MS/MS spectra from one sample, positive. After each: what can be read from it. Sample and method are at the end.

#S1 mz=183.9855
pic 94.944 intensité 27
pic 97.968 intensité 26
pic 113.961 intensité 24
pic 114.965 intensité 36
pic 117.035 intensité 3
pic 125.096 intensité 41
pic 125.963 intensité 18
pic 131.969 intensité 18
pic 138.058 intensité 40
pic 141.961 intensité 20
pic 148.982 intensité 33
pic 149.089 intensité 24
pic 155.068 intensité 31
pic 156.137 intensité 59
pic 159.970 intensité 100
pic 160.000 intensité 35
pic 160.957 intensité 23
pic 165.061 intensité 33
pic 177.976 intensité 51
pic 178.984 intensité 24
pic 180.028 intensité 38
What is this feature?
Reads as inorganic or metal-containing ion. This scan alone may not settle the call. Retention 61 s.

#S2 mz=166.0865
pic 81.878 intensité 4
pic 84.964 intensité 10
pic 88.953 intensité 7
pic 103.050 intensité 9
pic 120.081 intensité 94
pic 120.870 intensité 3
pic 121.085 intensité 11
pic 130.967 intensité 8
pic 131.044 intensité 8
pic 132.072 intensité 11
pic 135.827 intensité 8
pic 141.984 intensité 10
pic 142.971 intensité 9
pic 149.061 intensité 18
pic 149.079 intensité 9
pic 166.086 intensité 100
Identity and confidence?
C9H12NO2+; most likely C9H11NO2 as [M+H]+. No structure assigned. Retention 48 s.
Peak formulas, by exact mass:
120.081 C8H10N+ (CH2O2 lost)
149.061 C9H9O2+ (NH3 lost)
166.086 C9H12NO2+ (precursor)
Chance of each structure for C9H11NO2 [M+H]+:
0.11 Phenylalanine, NC(Cc1ccccc1)C(=O)O
0.89 something else

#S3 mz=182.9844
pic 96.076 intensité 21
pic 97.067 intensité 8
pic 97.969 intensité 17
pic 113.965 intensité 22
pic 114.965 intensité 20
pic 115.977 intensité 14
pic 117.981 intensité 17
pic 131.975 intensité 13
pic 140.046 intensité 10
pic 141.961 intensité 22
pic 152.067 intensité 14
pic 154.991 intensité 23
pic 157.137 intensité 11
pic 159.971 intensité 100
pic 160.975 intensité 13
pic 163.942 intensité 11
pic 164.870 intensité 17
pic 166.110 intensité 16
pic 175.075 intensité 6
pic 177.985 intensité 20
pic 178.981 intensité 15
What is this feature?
Reads as inorganic or metal-containing ion. Retention 48 s.

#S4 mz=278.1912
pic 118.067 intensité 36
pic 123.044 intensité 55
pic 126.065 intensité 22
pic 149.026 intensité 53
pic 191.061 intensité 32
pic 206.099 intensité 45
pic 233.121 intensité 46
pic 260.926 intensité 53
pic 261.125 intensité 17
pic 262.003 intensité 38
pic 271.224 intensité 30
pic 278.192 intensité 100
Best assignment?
Best ion formula, uncertain: C20H24N+. This scan alone may not settle the call. Some main peaks are unassigned, so the spectrum may be mixed. Retention 68 s.

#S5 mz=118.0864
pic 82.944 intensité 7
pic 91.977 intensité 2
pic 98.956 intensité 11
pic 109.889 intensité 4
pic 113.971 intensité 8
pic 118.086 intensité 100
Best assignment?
Best ion formula, uncertain: C5H12NO2+. Retention 57 s.

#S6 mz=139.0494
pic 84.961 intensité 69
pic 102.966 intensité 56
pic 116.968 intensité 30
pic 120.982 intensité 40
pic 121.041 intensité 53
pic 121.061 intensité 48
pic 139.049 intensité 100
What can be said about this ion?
The ion is C6H7N2O2+. This scan alone may not settle the call. Retention 49 s.

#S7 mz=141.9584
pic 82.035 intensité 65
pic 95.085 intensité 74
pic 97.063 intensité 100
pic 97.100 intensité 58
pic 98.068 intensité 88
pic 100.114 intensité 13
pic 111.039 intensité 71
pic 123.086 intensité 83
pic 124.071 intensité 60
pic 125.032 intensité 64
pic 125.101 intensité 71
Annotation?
Formula: undetermined. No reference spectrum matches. Retention 68 s.

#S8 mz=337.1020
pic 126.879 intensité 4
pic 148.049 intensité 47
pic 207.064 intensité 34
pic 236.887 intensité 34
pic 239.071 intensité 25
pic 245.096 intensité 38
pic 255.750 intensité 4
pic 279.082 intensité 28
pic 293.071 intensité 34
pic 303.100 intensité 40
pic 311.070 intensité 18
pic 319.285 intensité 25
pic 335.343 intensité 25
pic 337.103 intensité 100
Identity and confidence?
Best ion formula, uncertain: C18H18NaO5+. Another ion of the same compound would help confirm this. Retention 63 s.

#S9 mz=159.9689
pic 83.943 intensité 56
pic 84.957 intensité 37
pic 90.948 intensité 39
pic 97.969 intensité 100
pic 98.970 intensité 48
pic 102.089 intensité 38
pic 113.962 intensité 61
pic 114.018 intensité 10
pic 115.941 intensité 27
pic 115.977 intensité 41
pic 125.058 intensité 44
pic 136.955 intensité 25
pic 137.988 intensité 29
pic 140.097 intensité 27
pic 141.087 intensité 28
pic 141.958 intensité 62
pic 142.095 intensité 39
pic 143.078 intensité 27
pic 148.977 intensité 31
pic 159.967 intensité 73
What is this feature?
Neutral losses: H2O to 141.958, CH2O2 to 113.962. Formula: undetermined. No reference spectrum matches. Retention 54 s.

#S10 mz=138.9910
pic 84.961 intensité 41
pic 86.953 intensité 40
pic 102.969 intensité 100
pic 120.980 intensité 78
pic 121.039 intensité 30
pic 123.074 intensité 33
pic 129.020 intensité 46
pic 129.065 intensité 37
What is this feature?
Reads as inorganic or metal-containing ion. Retention 59 s.

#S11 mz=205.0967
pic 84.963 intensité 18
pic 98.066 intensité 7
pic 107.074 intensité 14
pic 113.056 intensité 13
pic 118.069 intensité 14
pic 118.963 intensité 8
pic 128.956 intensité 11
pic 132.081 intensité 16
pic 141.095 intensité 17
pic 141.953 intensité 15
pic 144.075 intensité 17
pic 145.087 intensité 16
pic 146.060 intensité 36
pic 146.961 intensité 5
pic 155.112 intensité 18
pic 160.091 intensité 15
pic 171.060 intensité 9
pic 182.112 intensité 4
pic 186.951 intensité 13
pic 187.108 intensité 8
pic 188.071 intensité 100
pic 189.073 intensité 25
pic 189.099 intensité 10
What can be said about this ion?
C11H13N2O2+; most likely C11H12N2O2 as [M+H]+. No structure assigned. Some main peaks are unassigned, so the spectrum may be mixed. Retention 59 s.

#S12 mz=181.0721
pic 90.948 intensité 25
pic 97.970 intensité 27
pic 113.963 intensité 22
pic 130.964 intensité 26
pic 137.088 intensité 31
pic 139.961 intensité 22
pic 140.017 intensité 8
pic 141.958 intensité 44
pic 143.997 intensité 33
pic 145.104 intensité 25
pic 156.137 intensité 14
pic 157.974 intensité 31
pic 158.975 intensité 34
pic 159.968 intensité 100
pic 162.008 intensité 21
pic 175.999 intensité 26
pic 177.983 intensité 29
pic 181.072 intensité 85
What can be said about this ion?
Best ion formula, uncertain: C7H9N4O2+. This spectrum alone may not be enough to confirm it. Some main peaks are unassigned, so the spectrum may be mixed. Retention 70 s.

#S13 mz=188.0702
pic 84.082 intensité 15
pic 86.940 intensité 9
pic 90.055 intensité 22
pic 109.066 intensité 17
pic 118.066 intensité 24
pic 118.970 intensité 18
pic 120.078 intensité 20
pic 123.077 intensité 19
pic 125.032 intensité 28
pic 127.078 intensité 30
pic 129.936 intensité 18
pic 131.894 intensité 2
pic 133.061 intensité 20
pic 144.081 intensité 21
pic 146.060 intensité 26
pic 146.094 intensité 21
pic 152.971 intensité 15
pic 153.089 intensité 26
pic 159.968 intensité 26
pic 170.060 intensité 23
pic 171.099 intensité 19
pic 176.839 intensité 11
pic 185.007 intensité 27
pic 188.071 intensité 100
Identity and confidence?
The ion is C11H10NO2+. This scan alone may not settle the call. Some main peaks are unassigned, so the spectrum may be mixed. Retention 62 s.

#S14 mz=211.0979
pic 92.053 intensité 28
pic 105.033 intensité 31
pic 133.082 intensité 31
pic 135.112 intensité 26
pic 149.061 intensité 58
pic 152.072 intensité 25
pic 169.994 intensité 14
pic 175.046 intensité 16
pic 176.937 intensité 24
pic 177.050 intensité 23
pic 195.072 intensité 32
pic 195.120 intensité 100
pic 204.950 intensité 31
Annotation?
The ion is C11H15O4+. This scan alone may not settle the call. Some main peaks are unassigned, so the spectrum may be mixed. Retention 64 s.

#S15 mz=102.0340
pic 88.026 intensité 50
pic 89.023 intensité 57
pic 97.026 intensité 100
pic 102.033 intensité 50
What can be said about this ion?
Best ion formula, uncertain: C7H4N+. May be an in-source fragment. Some main peaks are unassigned, so the spectrum may be mixed. Retention 60 s.

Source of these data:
Species: Homo sapiens
Mass spectrometer: maXis
Sample metadata: clinical group: healthy; time: week 9; material: skin swab, Foot; method: C18 positive ESI, maXis Q-TOF; treatment: personal products resumed
Project: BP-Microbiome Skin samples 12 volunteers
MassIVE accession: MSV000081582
